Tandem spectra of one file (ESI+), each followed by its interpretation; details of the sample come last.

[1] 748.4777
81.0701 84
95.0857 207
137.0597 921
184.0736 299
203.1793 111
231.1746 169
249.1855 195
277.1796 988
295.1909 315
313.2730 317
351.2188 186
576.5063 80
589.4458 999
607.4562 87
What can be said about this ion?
Tentative composition C38H71NO11P+. Confidence 0.52. Eluted at 337 s.
Peak assignments: 607.4562: C36H63O7+ | 589.4458: C36H61O6+ | 313.2730: C19H37O3+ | 295.1909: C17H27O4+ | 277.1796: C17H25O3+ | 249.1855: C16H25O2+ | 231.1746: C16H23O+ | 203.1793: C15H23+ | 184.0736: C5H15NO4P+ | 137.0597: C8H9O2+ | 95.0857: C7H11+ | 81.0701: C6H9+

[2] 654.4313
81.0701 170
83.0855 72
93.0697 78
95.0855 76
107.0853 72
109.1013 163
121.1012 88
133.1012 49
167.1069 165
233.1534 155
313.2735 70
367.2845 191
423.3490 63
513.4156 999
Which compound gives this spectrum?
Low-mass fragments fit 121.1012 C9H13+, 109.1013 C8H13+, 107.0853 C8H11+, 95.0855 C7H11+, 93.0697 C7H9+, 83.0855 C6H11+, 81.0701 C6H9+. Formula candidates: C34H60N3O9+ 0.14; C32H65NO10P+ 0.11. Eluted at 335 s.

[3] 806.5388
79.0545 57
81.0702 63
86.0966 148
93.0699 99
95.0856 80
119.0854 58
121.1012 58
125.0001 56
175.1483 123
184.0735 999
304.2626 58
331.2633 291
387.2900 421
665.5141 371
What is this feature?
Low-mass fragments fit 121.1012 C9H13+, 119.0854 C9H11+, 95.0856 C7H11+, 93.0699 C7H9+, 86.0966 C5H12N+, 81.0702 C6H9+, 79.0545 C6H7+. Eluted at 327 s.

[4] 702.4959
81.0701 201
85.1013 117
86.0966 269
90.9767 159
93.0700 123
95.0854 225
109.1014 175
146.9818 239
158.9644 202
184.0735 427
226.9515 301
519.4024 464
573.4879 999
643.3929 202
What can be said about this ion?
Low-mass fragments fit 109.1014 C8H13+, 95.0854 C7H11+, 93.0700 C7H9+, 86.0966 C5H12N+, 85.1013 C6H13+, 81.0701 C6H9+. Eluted at 462 s.

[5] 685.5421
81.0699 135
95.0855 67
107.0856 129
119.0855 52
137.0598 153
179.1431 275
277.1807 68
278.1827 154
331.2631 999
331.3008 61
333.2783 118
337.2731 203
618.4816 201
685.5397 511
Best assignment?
Low-mass fragments fit 119.0855 C9H11+, 107.0856 C8H11+, 95.0855 C7H11+, 81.0699 C6H9+. Eluted at 393 s.

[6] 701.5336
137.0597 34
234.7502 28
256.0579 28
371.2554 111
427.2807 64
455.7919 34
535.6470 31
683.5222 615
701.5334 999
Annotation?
Tentative composition C41H74NaO7+. Eluted at 417 s.
Peak assignments: 701.5334: C41H74NaO7+ precursor | 683.5222: C41H72NaO6+ (H2O lost) | 427.2807: C25H40NaO4+ | 371.2554: C22H36NaO3+ | 137.0597: C8H9O2+

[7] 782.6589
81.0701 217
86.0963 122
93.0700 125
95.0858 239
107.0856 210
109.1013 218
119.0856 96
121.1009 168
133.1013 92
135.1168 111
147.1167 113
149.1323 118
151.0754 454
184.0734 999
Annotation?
Low-mass fragments fit 149.1323 C11H17+, 147.1167 C11H15+, 135.1168 C10H15+, 133.1013 C10H13+, 121.1009 C9H13+, 119.0856 C9H11+, 109.1013 C8H13+, 107.0856 C8H11+, 95.0858 C7H11+, 93.0700 C7H9+, 86.0963 C5H12N+, 81.0701 C6H9+. Eluted at 443 s.

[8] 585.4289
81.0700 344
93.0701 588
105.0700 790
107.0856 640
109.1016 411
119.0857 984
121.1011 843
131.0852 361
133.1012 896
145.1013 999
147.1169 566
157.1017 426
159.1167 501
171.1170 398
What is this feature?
[M+H]+ of C40H56O3; best candidate, uncertain: Antheraxanthin, CC(C=CC=C(C)C=CC1=C(C)CC(O)CC1(C)C)=CC=CC=C(C)C=CC=C(C)C=CC12OC1(C)CC(O)CC2(C)C. Likely class: Prenol lipids. Confidence 0.52. Eluted at 363 s.
Structure candidates for C40H56O3 [M+H]+, most likely first: Antheraxanthin, CC(C=CC=C(C)C=CC1=C(C)CC(O)CC1(C)C)=CC=CC=C(C)C=CC=C(C)C=CC12OC1(C)CC(O)CC2(C)C (52%) | Flavoxanthin, CC(C=CC=C(C)C=CC1C(C)=CC(O)CC1(C)C)=CC=CC=C(C)C=CC=C(C)C1C=C2C(C)(C)CC(O)CC2(C)O1 (14%) | CC(C=CC=C(C)C=CC1C(C)=CC(O)CC1(C)C)=CC=CC=C(C)C=CC=C(C)C=CC1(O)C(C)=CC(O)CC1(C)C (7%) | other (27%)
Peak assignments: 171.1170: C13H15+ | 159.1167: C12H15+ | 157.1017: C12H13+ | 147.1169: C11H15+ | 145.1013: C11H13+ | 133.1012: C10H13+ | 131.0852: C10H11+ | 121.1011: C9H13+ | 119.0857: C9H11+ | 109.1016: C8H13+ | 107.0856: C8H11+ | 105.0700: C8H9+ | 93.0701: C7H9+ | 81.0700: C6H9+

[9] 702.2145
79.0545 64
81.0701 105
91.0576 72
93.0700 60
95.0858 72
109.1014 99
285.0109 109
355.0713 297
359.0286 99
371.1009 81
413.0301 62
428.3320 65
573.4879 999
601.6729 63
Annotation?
Reads as siloxane background ion. A better scan would help confirm this. Confidence 0.93. Eluted at 361 s.

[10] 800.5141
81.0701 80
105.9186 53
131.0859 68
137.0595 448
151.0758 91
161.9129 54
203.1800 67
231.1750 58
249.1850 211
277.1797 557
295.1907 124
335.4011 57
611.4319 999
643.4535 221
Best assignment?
Low-mass fragments fit 131.0859 C10H11+, 81.0701 C6H9+. Eluted at 443 s.

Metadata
Species: Cucumis melo
MS platform: Q Exactive
Study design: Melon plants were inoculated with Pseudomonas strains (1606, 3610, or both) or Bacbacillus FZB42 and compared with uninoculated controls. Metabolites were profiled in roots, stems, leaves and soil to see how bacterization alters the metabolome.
This injection: treatment: Pseudomonas 1606; material: leaf 3
Data set: bacterized plants
